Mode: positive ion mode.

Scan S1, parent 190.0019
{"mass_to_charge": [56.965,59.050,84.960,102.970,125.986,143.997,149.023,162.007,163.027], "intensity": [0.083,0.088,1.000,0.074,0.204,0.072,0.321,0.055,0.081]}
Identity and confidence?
Likely calcium adduct ion: CaC4H8NO5+. RT = 1.4 min

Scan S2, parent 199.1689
{"mass_to_charge": [55.055,69.070,74.097,83.086,84.960,96.961,98.975,111.117,114.972,128.951,135.945,154.097,181.034,182.093], "intensity": [0.041,1.000,0.133,0.083,0.129,0.095,0.043,0.480,0.077,0.122,0.079,0.107,0.079,0.135], "ann": ["C4H7+","C5H9+","","C6H11+","","","","C8H15+","","","","","",""]}
Identity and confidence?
Ion C12H23O2+, likely [M+H]+ of C12H22O2; structure open. A better scan would help confirm this. RT = 1.3 min

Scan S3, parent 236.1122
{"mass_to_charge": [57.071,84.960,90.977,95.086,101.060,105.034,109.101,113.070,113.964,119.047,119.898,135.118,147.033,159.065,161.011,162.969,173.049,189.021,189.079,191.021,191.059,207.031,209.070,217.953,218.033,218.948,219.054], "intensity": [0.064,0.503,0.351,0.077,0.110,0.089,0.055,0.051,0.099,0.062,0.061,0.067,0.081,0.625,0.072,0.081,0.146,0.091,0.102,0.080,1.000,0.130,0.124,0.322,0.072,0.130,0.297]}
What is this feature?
Ion C9H18NO6+, likely [M+NH4]+ of C9H14O6; structure open. Some main peaks are unassigned, so the spectrum may be mixed. RT = 1.4 min

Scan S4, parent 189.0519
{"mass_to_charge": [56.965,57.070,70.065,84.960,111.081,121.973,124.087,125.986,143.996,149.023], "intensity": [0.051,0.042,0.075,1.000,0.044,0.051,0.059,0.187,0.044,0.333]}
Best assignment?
Tentative composition C9H10NaO3+. Another ion of the same compound would help confirm this. Some main peaks are unassigned, so the spectrum may be mixed. RT = 1.4 min

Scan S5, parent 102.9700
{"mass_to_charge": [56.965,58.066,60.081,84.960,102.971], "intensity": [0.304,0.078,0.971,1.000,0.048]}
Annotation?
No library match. No formula scored well. Neutral losses: H2O to 84.960, CH2O2 to 56.965. RT = 1.3 min

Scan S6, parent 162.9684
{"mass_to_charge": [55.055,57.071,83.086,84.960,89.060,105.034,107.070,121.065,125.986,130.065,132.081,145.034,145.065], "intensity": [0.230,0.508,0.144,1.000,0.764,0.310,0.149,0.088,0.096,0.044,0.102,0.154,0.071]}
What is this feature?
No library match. No formula scored well. RT = 1.4 min

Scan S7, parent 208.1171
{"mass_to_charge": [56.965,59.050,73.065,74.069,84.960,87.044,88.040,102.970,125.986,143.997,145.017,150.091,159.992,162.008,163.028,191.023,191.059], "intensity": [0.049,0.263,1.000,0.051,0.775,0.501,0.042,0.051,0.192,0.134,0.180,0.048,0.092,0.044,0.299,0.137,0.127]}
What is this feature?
Tentative composition C8H18NO5+. RT = 1.3 min

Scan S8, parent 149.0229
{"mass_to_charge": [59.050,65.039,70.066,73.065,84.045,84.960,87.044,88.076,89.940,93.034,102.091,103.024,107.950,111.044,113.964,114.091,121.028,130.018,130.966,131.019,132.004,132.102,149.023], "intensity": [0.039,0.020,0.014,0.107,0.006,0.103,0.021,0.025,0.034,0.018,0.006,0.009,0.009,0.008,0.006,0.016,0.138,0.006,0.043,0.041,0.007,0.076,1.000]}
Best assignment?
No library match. No formula scored well. Neutral losses: CO to 121.028. By mass alone: 93.034 C6H5O+, 87.044 C4H7O2+, 70.066 C4H8N+, 65.039 C5H5+. RT = 1.3 min

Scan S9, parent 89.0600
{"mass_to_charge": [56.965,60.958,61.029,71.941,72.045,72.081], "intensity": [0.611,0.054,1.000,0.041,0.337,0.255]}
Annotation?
Ion formula C4H9O2+; adduct and structure open. A better scan would help confirm this. Some main peaks are unassigned, so the spectrum may be mixed. RT = 1.4 min

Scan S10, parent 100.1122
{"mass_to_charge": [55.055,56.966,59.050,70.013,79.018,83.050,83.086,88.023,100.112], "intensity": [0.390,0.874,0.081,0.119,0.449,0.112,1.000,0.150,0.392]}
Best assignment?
Ion formula C6H14N+; adduct and structure open. RT = 1.4 min

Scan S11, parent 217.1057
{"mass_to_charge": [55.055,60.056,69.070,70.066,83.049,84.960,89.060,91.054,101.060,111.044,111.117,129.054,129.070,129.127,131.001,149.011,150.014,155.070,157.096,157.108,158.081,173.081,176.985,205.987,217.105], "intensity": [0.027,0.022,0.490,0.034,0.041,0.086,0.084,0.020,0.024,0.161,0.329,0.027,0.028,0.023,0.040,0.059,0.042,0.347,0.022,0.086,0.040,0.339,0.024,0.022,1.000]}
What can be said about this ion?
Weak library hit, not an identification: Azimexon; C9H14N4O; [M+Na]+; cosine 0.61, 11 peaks. Tentative formulas, best first: C10H17O5+, score 0.88. The first would be C10H16O5 as [M+H]+. Assuming C10H17O5+: assigned ions: 173.081 C8H13O4+, 155.070 C8H11O3+, 129.127 C8H17O+, 129.054 C6H9O3+, 111.117 C8H15+, 111.044 C6H7O2+, 101.060 C5H9O2+, 91.054 C7H7+, 89.060 C4H9O2+, 83.049 C5H7O+, 69.070 C5H9+, 55.055 C4H7+. RT = 1.4 min

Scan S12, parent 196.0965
{"mass_to_charge": [84.960,89.060,124.039,128.020,135.945,137.059,161.012,166.098,168.065,177.955,179.022,196.096], "intensity": [0.053,0.040,0.100,0.040,0.038,0.124,0.155,0.039,0.879,0.041,0.044,1.000], "ann": ["","C4H9O2+","C6H6NO2+","","","C8H9O2+","","","C8H10NO3+","","","C10H14NO3+ precursor"]}
Identity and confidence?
Ion C10H14NO3+, likely [M]+ of C10H14NO3; structure open. RT = 1.3 min.
Ranked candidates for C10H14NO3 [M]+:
  CCOC(=O)c1ccc[n+](CCO)c1 (in silico) (0.13)
  CCOC(=O)c1cc[n+](CCO)cc1 (in silico) (0.07)
  none of these (0.80)

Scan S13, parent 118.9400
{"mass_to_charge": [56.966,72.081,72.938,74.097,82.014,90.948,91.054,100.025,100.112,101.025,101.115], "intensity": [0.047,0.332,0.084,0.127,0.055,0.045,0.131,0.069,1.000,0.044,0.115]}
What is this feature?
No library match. No formula scored well. RT = 1.3 min

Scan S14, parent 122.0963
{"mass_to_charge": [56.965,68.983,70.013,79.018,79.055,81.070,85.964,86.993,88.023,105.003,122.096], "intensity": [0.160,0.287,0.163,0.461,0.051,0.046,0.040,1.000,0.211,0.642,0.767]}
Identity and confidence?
Tentative composition C8H12N+. A better scan would help confirm this. Some main peaks are unassigned, so the spectrum may be mixed. RT = 1.4 min

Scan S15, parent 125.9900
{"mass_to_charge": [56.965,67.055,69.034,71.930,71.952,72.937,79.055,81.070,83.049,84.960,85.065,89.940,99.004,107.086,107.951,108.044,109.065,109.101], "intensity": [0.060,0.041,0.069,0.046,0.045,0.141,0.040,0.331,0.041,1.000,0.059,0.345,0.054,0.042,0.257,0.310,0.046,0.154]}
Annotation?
Likely inorganic or metal-containing ion. A better scan would help confirm this. RT = 1.4 min

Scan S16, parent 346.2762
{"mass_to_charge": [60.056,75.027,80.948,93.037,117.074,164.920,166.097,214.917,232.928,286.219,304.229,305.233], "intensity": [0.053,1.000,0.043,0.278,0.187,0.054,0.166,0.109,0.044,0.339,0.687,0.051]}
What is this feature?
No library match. Tentative formulas, best first: C19H40NO2S+, score 0.22. Neutral losses: C3H6 to 304.229. RT = 1.3 min

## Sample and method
The study covers: Bacteria, Fungi
Mass spectrometer: Q Exactive Plus
Setting: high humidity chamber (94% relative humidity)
Material: building material coupon swab
Dataset: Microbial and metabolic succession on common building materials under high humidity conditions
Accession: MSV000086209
